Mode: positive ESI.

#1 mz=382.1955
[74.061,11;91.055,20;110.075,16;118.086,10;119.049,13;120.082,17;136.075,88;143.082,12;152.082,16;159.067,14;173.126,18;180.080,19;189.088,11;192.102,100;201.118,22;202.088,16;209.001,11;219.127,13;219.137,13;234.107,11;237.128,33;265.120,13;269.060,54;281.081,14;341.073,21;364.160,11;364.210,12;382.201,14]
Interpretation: Fragments with one fitting formula: 120.082 C8H10N+, 118.086 C5H12NO2+, 91.055 C7H7+, 74.061 C3H8NO+. Possible markers: 120.082 (phenylalanine immonium), 91.055 (benzyl or tropylium). Retention 3.9 min.

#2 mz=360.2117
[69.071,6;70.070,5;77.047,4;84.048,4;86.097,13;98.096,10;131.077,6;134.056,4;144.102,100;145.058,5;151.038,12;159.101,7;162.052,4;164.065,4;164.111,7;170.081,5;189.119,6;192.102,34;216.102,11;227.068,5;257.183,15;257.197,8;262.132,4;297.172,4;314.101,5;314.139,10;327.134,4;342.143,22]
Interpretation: Fragments with one fitting formula: 98.096 C6H12N+, 86.097 C5H12N+, 69.071 C5H9+. Retention 3.8 min.

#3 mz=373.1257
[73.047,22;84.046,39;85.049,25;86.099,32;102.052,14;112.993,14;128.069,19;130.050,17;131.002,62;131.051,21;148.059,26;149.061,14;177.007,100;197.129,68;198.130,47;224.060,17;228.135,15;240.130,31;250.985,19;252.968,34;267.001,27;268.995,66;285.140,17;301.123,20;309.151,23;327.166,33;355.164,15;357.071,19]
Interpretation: Fragments with one fitting formula: 130.050 C5H8NO3+. Retention 3.9 min.

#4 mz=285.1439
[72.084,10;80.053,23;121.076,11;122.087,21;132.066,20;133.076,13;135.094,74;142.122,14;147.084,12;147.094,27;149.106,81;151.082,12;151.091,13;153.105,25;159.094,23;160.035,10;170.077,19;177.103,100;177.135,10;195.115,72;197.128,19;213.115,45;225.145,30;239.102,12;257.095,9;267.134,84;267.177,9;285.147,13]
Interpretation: C13H21N2O5+; most likely C13H20N2O5 as [M+H]+. No structure assigned. Retention 3.9 min.

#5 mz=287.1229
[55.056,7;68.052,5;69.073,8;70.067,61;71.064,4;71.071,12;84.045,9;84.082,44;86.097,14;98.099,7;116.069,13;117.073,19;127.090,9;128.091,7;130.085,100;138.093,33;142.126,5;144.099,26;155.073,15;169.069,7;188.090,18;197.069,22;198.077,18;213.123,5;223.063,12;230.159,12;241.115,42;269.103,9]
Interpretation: Ion formula C12H19N2O6+; adduct and structure open. This scan alone may not settle the call. Retention 3.9 min.

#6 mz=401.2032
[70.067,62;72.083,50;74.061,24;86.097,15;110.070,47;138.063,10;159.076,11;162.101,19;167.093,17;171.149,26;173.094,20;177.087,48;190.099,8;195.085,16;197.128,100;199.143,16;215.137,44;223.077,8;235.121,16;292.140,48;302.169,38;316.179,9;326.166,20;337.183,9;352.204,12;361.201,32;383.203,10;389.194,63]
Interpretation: C17H29N4O7+; most likely C17H28N4O7 as [M+H]+. No structure assigned. Likely class: Polypeptides. This scan alone may not settle the call. Estimated probability 0.79. Retention 3.8 min.
Assigned peaks: 302.169: C13H24N3O5+; 292.140: C12H22NO7+; 223.077: C15H11O2+; 199.143: C10H19N2O2+; 197.128: C10H17N2O2+; 177.087: C6H13N2O4+; 173.094: C10H11N3+•; 171.149: C9H19N2O+; 167.093: C7H11N4O+; 159.076: C6H11N2O3+; 110.070: C5H8N3+; 86.097: C5H12N+; 74.061: C3H8NO+

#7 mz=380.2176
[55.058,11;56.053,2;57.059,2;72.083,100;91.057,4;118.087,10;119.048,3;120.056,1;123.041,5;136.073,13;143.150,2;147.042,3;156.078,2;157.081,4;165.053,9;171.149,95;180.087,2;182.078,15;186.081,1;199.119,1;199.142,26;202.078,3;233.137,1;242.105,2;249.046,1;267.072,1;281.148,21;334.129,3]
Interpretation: Ion formula C19H30N3O5+; adduct and structure open. Likely class: Polypeptides. Estimated probability 1.00. Retention 3.8 min.
Assigned peaks: 281.148: C14H21N2O4+; 182.078: C4H12N3O5+; 171.149: C9H19N2O+; 123.041: C2H7N2O4+; 118.087: C5H12NO2+

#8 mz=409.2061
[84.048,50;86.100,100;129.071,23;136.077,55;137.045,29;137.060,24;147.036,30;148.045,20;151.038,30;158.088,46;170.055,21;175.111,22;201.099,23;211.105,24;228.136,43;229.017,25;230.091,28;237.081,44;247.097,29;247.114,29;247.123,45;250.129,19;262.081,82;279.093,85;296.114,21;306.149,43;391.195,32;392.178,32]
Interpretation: Precursor loses NH3 to 392.178, H2O to 391.195. Fragments with one fitting formula: 170.055 C6H8N3O3+. Retention 3.9 min.

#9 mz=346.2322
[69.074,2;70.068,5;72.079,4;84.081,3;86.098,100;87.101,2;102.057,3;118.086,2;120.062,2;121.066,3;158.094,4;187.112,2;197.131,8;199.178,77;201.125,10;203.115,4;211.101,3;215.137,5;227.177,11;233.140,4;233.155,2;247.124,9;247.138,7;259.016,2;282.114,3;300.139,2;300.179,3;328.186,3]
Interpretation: C16H32N3O5+; most likely C16H31N3O5 as [M+H]+. No structure assigned. Likely class: Polypeptides. This scan alone may not settle the call. Estimated probability 0.93. Retention 3.9 min.
Assigned peaks: 227.177: C12H23N2O2+; 201.125: C9H17N2O3+; 86.098: C5H12N+

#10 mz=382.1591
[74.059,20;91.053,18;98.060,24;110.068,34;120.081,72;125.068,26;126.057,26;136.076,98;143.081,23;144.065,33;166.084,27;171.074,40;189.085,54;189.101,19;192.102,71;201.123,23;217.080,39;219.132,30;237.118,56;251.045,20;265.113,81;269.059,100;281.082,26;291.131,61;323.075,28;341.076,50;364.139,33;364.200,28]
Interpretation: Fragments with one fitting formula: 144.065 C6H10NO3+, 136.076 C8H10NO+, 120.081 C8H10N+, 74.059 C3H8NO+. Possible markers: 136.076 (tyrosine immonium), 120.081 (phenylalanine immonium). Retention 3.9 min.

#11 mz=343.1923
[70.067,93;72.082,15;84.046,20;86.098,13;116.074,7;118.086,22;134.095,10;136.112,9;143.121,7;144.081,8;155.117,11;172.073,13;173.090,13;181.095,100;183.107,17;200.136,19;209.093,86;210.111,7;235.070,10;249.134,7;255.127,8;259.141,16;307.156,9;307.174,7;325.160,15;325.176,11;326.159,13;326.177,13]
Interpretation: Fragments with one fitting formula: 144.081 C10H10N+, 136.112 C9H14N+, 118.086 C5H12NO2+. Retention 3.9 min.

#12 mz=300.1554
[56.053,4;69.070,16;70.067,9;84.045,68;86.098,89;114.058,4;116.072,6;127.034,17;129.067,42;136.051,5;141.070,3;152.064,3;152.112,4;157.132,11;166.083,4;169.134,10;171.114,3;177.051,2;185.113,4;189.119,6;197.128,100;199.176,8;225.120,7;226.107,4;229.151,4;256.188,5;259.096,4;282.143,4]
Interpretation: Fragments with one fitting formula: 169.134 C9H17N2O+, 84.045 C4H6NO+, 69.070 C5H9+. Possible markers: 84.045 (glutamate or glutamine fragment). Retention 3.9 min.

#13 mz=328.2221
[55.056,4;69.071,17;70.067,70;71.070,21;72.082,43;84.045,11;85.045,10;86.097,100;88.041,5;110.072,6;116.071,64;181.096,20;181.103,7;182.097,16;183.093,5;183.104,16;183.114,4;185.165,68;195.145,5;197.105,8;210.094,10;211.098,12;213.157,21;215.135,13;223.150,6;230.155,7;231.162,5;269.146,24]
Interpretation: C16H30N3O4+; most likely C16H29N3O4 as [M+H]+. No structure assigned. Estimated probability 0.99. Retention 4.0 min.
Candidates for C16H29N3O4 [M+H]+, with the chance of each: Ile-Val-Pro, CCC(C)C(N)C(=O)NC(C(=O)N1CCCC1C(=O)O)C(C)C: 0.30; not listed: 0.70
Assigned peaks: 230.155: C15H20NO+; 211.098: C11H15O4+; 185.165: C10H21N2O+; 183.114: C9H15N2O2+; 183.104: C13H13N+•; 182.097: C13H12N+; 181.096: C9H13N2O2+; 116.071: C5H10NO2+; 110.072: C5H8N3+; 86.097: C5H12N+; 84.045: C4H6NO+; 72.082: C4H10N+; 69.071: C5H9+

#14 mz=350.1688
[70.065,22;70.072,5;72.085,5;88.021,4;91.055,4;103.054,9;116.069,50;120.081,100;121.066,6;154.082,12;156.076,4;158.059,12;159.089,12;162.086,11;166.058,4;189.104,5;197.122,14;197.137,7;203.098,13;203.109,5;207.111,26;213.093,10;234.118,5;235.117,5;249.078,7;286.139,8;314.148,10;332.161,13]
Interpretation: Ion formula probably C17H24N3O5+. This scan alone may not settle the call. Estimated probability 0.74. Retention 3.9 min.
Candidates for C17H23N3O5 [M+H]+, with the chance of each: Phe-Ser-Pro, NC(Cc1ccccc1)C(=O)NC(CO)C(=O)N1CCCC1C(=O)O: 0.10; not listed: 0.90
Assigned peaks: 332.161: C17H22N3O4+; 314.148: C17H20N3O3+; 286.139: C12H20N3O5+; 156.076: C6H10N3O2+; 154.082: C3H12N3O4+; 121.066: C8H9O+; 120.081: C8H10N+; 103.054: C8H7+; 91.055: C7H7+; 70.065: C4H8N+

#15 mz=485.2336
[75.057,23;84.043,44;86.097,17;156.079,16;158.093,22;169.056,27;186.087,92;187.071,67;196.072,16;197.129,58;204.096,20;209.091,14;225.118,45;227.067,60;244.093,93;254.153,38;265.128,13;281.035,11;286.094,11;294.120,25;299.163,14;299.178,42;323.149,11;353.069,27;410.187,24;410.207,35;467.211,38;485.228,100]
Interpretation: Fragments with one fitting formula: 86.097 C5H12N+. Possible markers: 86.097 (leucine or isoleucine immonium). Retention 3.9 min.

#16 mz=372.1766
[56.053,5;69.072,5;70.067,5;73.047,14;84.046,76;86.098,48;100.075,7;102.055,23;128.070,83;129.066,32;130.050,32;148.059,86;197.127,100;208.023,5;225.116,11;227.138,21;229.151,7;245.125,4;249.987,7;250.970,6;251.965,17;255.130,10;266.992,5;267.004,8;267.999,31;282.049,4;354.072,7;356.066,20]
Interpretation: C16H26N3O7+; most likely C16H25N3O7 as [M+H]+. No structure assigned. Estimated probability 0.85. Retention 3.9 min.
Assigned peaks: 227.138: C11H19N2O3+; 225.116: C15H15NO+•; 197.127: C10H17N2O2+; 148.059: C5H10NO4+; 130.050: C5H8NO3+; 129.066: C5H9N2O2+; 128.070: C6H10NO2+; 102.055: C4H8NO2+; 100.075: C5H10NO+; 86.098: C5H12N+

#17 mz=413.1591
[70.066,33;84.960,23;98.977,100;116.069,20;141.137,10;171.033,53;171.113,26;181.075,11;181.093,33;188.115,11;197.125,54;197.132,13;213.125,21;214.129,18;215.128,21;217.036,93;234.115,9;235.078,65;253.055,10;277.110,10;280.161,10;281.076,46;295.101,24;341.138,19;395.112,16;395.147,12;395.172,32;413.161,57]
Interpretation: Precursor loses H2O to 395.147. Fragments with one fitting formula: 70.066 C4H8N+. Possible markers: 70.066 (proline immonium). Retention 3.9 min.

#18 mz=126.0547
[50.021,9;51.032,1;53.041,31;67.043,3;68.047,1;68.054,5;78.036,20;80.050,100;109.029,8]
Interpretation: C6H8NO2+; most likely C6H7NO2 as [M+H]+. No structure assigned. Estimated probability 0.86. Retention 3.8 min.
Assigned peaks: 109.029: C6H5O2+; 80.050: C5H6N+

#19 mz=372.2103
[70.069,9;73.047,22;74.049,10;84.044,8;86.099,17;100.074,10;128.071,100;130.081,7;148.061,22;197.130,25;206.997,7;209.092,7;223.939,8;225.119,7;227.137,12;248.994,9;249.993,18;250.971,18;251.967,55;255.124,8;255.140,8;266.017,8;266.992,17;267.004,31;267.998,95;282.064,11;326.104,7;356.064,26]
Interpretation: Ion formula probably C17H30N3O6+. This scan alone may not settle the call. Some main peaks are unassigned, so the spectrum may be mixed. Retention 3.9 min.

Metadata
Source given for the study: vinegar
MS platform: Agilent 5977B,  TripleTOF5600
Material: commercial vinegar
Project: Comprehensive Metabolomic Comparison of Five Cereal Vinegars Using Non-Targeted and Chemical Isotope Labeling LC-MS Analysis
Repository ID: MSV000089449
